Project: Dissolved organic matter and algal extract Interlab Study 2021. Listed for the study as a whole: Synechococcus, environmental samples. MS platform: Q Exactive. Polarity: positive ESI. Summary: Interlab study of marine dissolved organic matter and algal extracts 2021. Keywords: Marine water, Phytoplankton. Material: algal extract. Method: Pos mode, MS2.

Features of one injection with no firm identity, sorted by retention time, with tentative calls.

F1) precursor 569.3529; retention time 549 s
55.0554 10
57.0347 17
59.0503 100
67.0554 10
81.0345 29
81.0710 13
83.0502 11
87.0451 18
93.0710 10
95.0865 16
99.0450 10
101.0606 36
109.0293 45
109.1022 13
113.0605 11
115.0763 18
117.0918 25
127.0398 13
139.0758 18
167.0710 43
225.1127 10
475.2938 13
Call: C27H53O12+; most likely C27H52O12 as [M+H]+. No structure assigned. (p = 0.72).
Fragment ions: 55.0554 = C4H7+; 57.0347 = C3H5O+; 59.0503 = C3H7O+; 67.0554 = C5H7+; 81.0345 = C5H5O+; 81.0710 = C6H9+; 83.0502 = C5H7O+; 87.0451 = C4H7O2+; 93.0710 = C7H9+; 95.0865 = C7H11+; 99.0450 = C5H7O2+; 101.0606 = C5H9O2+; 109.0293 = C6H5O2+; 109.1022 = C8H13+; 113.0605 = C6H9O2+; 115.0763 = C6H11O2+; 117.0918 = C6H13O2+; 127.0398 = C6H7O3+; 139.0758 = C8H11O2+; 167.0710 = C9H11O3+; 225.1127 = C12H17O4+; 475.2938 = C24H43O9+

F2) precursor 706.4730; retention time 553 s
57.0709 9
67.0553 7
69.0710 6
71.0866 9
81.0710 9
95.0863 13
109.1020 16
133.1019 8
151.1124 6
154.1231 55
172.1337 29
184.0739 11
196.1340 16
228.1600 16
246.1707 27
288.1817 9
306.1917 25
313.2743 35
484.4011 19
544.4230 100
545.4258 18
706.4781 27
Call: C36H68NO12+; most likely C36H67NO12 as [M+H]+. No structure assigned. (p = 0.84).
Fragment ions: 57.0709 = C4H9+; 67.0553 = C5H7+; 69.0710 = C5H9+; 71.0866 = C5H11+; 81.0710 = C6H9+; 95.0863 = C7H11+; 109.1020 = C8H13+; 151.1124 = C10H15O+; 154.1231 = C9H16NO+; 172.1337 = C9H18NO2+; 184.0739 = C9H12O4+•; 196.1340 = C11H18NO2+; 228.1600 = C12H22NO3+; 246.1707 = C12H24NO4+; 288.1817 = C14H26NO5+; 484.4011 = C28H54NO5+; 544.4230 = C30H58NO7+; 706.4781 = C36H68NO12+ (precursor)

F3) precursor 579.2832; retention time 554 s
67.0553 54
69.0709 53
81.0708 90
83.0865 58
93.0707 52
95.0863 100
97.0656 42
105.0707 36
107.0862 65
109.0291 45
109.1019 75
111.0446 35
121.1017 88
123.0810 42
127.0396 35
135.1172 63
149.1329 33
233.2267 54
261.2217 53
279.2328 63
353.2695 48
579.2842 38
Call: Fragments with one fitting formula: 149.1329 C11H17+, 127.0396 C6H7O3+, 111.0446 C6H7O2+, 109.1019 C8H13+, 109.0291 C6H5O2+, 107.0862 C8H11+, 105.0707 C8H9+, 97.0656 C6H9O+, 95.0863 C7H11+, 93.0707 C7H9+, 83.0865 C6H11+, 81.0708 C6H9+, 69.0709 C5H9+, 67.0553 C5H7+.

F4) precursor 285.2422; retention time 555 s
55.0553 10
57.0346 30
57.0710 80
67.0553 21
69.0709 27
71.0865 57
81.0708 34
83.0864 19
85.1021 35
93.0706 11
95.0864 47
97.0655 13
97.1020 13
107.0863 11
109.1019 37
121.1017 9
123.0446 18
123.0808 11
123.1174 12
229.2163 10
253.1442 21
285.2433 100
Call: A weak lead: MG 14:0, C17H34O4, [M+H-H2O]+. (p = 0.64).
Fragment ions: 55.0553 = C4H7+; 57.0346 = C3H5O+; 57.0710 = C4H9+; 67.0553 = C5H7+; 69.0709 = C5H9+; 71.0865 = C5H11+; 81.0708 = C6H9+; 83.0864 = C6H11+; 85.1021 = C6H13+; 93.0706 = C7H9+; 95.0864 = C7H11+; 97.0655 = C6H9O+; 97.1020 = C7H13+; 107.0863 = C8H11+; 109.1019 = C8H13+; 285.2433 = C17H33O3+ (precursor)

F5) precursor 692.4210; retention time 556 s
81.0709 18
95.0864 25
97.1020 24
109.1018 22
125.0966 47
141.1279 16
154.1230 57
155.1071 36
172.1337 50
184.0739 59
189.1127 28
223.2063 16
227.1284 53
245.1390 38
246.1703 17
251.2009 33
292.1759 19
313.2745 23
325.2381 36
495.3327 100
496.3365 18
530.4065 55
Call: Fragments with one fitting formula: 109.1018 C8H13+, 97.1020 C7H13+, 95.0864 C7H11+, 81.0709 C6H9+.

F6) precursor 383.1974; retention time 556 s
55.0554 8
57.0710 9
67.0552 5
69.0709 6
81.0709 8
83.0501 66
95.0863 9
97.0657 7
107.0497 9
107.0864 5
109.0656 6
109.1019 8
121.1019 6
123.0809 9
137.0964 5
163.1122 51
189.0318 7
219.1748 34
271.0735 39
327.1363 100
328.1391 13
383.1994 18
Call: Losses from the precursor: C4H8 to 327.1363. Fragments with one fitting formula: 109.1019 C8H13+, 109.0656 C7H9O+, 107.0864 C8H11+, 107.0497 C7H7O+, 97.0657 C6H9O+, 95.0863 C7H11+, 83.0501 C5H7O+, 81.0709 C6H9+, 69.0709 C5H9+, 67.0552 C5H7+. Tentative formulas, best first: C22H27N2O4+ 0.10.

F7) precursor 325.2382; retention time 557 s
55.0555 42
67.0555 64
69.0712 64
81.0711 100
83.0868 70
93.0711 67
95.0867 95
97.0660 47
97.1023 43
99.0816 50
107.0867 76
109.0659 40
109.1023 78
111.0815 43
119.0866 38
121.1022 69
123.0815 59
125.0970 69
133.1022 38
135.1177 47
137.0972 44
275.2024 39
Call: Fragments with one fitting formula: 119.0866 C9H11+, 111.0815 C7H11O+, 109.1023 C8H13+, 109.0659 C7H9O+, 107.0867 C8H11+, 99.0816 C6H11O+, 97.1023 C7H13+, 97.0660 C6H9O+, 95.0867 C7H11+, 93.0711 C7H9+.

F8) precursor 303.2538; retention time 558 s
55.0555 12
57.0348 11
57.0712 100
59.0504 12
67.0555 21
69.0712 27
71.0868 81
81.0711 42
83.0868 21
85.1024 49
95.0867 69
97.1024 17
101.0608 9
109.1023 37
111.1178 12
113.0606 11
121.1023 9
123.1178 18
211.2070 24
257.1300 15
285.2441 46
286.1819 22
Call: A weak lead: MG 14:0, C17H34O4, [M+H]+. (p = 0.51).
Fragment ions: 55.0555 = C4H7+; 57.0348 = C3H5O+; 57.0712 = C4H9+; 59.0504 = C3H7O+; 67.0555 = C5H7+; 69.0712 = C5H9+; 71.0868 = C5H11+; 81.0711 = C6H9+; 83.0868 = C6H11+; 85.1024 = C6H13+; 95.0867 = C7H11+; 97.1024 = C7H13+; 101.0608 = C5H9O2+; 109.1023 = C8H13+; 111.1178 = C8H15+; 113.0606 = C6H9O2+; 211.2070 = C14H27O+; 285.2441 = C17H33O3+
